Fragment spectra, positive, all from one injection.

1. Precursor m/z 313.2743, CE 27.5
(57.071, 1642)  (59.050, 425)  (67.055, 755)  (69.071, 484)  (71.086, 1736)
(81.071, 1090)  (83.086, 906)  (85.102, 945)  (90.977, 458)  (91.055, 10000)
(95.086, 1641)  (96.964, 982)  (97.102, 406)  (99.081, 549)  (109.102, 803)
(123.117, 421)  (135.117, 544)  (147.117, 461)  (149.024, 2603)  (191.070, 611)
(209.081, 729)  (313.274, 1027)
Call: Tentatively the lipid MG 16:0 (C19H38O4, [M+H-H2O]+). The spectrum may be mixed. Retention 34.2 min.
Fragment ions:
57.071 C4H9+
59.050 C3H7O+
67.055 C5H7+
69.071 C5H9+
71.086 C5H11+
81.071 C6H9+
83.086 C6H11+
85.102 C6H13+
91.055 C7H7+
95.086 C7H11+
97.102 C7H13+
99.081 C6H11O+
109.102 C8H13+
123.117 C9H15+
135.117 C10H15+
147.117 C11H15+
313.274 precursor

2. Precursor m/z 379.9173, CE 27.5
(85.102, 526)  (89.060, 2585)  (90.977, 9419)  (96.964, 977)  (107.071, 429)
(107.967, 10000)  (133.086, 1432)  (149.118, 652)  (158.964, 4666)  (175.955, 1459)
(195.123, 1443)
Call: Likely salt cluster ion: C4H4NO11Na6+. Retention 31.4 min.

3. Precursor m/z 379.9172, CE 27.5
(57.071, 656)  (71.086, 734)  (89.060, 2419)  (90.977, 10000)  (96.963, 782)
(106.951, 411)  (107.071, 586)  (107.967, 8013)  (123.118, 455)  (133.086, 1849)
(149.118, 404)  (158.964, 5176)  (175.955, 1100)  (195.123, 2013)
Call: Likely salt cluster ion: C4H4NO11Na6+. Retention 29.6 min.

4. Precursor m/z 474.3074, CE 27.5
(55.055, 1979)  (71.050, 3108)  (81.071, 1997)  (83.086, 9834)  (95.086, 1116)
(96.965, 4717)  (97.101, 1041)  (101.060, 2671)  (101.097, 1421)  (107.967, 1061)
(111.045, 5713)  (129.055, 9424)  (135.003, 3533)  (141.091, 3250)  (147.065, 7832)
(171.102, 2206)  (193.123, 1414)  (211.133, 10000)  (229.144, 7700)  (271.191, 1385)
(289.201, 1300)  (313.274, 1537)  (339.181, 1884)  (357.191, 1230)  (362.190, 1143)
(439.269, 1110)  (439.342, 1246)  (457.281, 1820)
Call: Tentative composition C24H44NO8+. Retention 28.5 min.
Fragment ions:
55.055 C4H7+
71.050 C4H7O+
81.071 C6H9+
83.086 C6H11+
95.086 C7H11+
97.101 C7H13+
101.060 C5H9O2+
101.097 C6H13O+
111.045 C6H7O2+
129.055 C6H9O3+
141.091 C8H13O2+
147.065 C6H11O4+
171.102 C9H15O3+
193.123 C12H17O2+
211.133 C12H19O3+
229.144 C12H21O4+
271.191 C15H27O4+
313.274 C19H37O3+
357.191 C18H29O7+
439.269 C24H39O7+ loss of H2O + NH3
457.281 C24H41O8+ loss of NH3

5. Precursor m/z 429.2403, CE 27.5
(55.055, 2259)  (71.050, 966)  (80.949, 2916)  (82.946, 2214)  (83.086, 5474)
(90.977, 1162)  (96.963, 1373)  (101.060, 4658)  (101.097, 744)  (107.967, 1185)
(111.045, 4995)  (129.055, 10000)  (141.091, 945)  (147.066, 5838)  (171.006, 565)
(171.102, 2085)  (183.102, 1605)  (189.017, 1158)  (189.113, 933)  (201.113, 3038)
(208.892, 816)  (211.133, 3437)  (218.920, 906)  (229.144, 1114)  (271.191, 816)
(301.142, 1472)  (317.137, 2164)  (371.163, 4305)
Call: Likely magnesium adduct ion: MgC14H37N4O9+. Retention 29.5 min.

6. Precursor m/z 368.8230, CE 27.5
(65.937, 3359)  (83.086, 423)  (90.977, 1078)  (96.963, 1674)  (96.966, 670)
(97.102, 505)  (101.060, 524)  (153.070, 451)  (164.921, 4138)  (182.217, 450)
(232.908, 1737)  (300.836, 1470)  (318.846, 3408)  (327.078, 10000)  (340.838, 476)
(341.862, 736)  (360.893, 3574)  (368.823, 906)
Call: Likely inorganic or metal-containing ion. The spectrum may be mixed. Retention 34.7 min.

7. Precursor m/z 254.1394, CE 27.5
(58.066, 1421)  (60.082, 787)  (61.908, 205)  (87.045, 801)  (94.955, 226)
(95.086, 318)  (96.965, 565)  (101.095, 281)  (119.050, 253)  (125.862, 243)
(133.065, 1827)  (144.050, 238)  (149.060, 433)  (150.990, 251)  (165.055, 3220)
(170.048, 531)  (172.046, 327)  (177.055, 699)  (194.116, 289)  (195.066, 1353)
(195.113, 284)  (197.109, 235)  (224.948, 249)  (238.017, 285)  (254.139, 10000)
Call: Neutral losses: C3H9N to 195.066. Fragments with one fitting formula: 95.086 C7H11+, 87.045 C4H7O2+. Retention 33.0 min.

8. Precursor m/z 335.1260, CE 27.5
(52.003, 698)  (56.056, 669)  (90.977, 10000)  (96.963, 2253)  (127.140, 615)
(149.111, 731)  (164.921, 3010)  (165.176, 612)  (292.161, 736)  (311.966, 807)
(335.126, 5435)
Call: The ion is C19H20NaO4+. Another ion of the same compound would help confirm this. Much of the strong signal is not assigned to this ion. Retention 34.5 min.

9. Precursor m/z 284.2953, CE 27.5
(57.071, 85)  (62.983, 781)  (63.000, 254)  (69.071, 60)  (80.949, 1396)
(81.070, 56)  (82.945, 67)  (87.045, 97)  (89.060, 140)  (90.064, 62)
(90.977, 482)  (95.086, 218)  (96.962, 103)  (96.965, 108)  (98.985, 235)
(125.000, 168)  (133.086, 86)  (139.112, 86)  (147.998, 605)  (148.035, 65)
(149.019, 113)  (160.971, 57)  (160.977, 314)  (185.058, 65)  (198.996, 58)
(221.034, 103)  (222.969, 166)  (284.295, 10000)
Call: Tentative composition C18H38NO+. This spectrum alone may not be enough to confirm it. Retention 32.5 min.

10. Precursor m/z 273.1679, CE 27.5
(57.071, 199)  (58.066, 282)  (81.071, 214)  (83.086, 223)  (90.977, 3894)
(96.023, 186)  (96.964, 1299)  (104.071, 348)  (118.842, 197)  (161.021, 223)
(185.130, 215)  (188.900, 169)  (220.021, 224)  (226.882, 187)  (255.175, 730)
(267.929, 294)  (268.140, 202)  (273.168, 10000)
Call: Likely inorganic or metal-containing ion. A better scan would help confirm this. The spectrum may be mixed. Retention 34.2 min.

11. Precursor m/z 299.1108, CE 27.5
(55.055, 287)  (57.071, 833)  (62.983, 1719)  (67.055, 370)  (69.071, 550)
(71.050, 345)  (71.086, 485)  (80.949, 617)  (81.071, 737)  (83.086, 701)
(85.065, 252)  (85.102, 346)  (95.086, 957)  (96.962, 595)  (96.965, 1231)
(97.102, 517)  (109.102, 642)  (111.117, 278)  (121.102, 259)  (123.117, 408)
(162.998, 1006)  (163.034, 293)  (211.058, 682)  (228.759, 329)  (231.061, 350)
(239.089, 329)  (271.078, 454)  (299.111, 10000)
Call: The ion is C12H20NaO7+. Retention 32.5 min.
Fragment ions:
55.055 C4H7+
57.071 C4H9+
67.055 C5H7+
69.071 C5H9+
71.050 C4H7O+
71.086 C5H11+
81.071 C6H9+
83.086 C6H11+
85.065 C5H9O+
85.102 C6H13+
95.086 C7H11+
97.102 C7H13+
109.102 C8H13+
111.117 C8H15+
121.102 C9H13+
123.117 C9H15+
211.058 C8H12NaO5+ loss of C4H8O2
239.089 C10H16NaO5+ loss of C2H4O2
299.111 precursor

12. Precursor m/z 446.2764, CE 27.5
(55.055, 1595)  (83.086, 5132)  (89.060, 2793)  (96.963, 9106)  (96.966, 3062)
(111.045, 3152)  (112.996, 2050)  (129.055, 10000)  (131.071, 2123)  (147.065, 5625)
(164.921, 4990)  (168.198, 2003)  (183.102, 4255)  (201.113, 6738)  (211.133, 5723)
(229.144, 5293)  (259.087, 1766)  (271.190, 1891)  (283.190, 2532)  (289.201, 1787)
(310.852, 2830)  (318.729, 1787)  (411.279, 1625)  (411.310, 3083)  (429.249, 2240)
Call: Ion C22H40NO8+, likely [M+NH4]+ of C22H36O8; structure open. Retention 33.1 min.
Fragment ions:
55.055 C4H7+
83.086 C6H11+
89.060 C4H9O2+
111.045 C6H7O2+
129.055 C6H9O3+
131.071 C6H11O3+
147.065 C6H11O4+
183.102 C10H15O3+
201.113 C10H17O4+
211.133 C12H19O3+
229.144 C12H21O4+
283.190 C16H27O4+
289.201 C15H29O5+
429.249 C22H37O8+ loss of NH3
Structure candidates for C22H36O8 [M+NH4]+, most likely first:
O=C1CCCCC(=O)OCCCCOC(=O)CCCCC(=O)OCCCCCCO1 (in silico) 10%
CC1(C)COC(=O)CCCCC(=O)OCC(C)(C)COC(=O)CCCCC(=O)OC1 6%
none of these 84%

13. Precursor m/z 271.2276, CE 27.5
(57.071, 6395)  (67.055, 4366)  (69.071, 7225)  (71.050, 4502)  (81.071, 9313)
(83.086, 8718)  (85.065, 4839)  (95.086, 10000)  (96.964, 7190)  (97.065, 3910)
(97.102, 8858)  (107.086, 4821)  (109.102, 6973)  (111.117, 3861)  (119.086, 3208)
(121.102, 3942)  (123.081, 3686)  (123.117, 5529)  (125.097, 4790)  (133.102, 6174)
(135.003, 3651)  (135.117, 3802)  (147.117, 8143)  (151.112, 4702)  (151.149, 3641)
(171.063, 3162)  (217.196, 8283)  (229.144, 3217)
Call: Ion C16H31O3+, likely [M+H]+ of C16H30O3; structure open. The spectrum may be mixed. Retention 33.3 min.
Fragment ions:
57.071 C4H9+
67.055 C5H7+
69.071 C5H9+
71.050 C4H7O+
81.071 C6H9+
83.086 C6H11+
85.065 C5H9O+
95.086 C7H11+
97.065 C6H9O+
97.102 C7H13+
107.086 C8H11+
109.102 C8H13+
111.117 C8H15+
119.086 C9H11+
121.102 C9H13+
123.081 C8H11O+
123.117 C9H15+
125.097 C8H13O+
133.102 C10H13+
135.117 C10H15+
147.117 C11H15+
151.149 C11H19+
217.196 C16H25+ loss of 3 H2O

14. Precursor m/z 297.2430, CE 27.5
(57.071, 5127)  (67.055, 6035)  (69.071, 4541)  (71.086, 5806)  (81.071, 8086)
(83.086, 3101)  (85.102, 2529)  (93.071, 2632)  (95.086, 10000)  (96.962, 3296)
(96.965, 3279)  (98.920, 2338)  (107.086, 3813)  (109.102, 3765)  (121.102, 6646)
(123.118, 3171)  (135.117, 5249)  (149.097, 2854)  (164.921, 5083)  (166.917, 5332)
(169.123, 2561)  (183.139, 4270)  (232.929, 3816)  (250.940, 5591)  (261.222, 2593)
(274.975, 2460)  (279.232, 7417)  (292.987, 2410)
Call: Probably FA 18:2;O, C18H32O3, as [M+H]+. The spectrum may be mixed. Retention 34.1 min.
Fragment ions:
57.071 C4H9+
67.055 C5H7+
69.071 C5H9+
71.086 C5H11+
81.071 C6H9+
83.086 C6H11+
85.102 C6H13+
93.071 C7H9+
95.086 C7H11+
107.086 C8H11+
109.102 C8H13+
121.102 C9H13+
123.118 C9H15+
135.117 C10H15+
149.097 C10H13O+
169.123 C10H17O2+
183.139 C11H19O2+
261.222 C18H29O+ loss of 2 H2O
279.232 C18H31O2+ loss of H2O

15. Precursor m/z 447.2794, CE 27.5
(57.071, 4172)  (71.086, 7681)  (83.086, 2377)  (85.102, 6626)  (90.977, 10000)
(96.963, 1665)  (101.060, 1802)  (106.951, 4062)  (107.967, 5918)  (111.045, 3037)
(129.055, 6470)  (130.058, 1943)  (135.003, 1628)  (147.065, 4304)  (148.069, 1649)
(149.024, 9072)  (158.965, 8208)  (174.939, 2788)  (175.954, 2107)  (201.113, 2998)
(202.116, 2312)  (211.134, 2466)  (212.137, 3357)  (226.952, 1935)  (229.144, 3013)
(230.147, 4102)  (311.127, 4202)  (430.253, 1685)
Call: The ion is C22H40NO8+. What was isolated is the M+1 isotope of that ion. The spectrum may be mixed. Retention 28.9 min.

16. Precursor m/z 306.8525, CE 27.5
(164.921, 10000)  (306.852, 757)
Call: Likely inorganic or metal-containing ion. Retention 33.0 min.

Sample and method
Organism or sample type: Homo sapiens
Mass spectrometer: Thermo Q Exactive Orbitrap
Clinical group: healthy
Extract: acetonitrile phase (polar lipids)
Material: adipose tissue
This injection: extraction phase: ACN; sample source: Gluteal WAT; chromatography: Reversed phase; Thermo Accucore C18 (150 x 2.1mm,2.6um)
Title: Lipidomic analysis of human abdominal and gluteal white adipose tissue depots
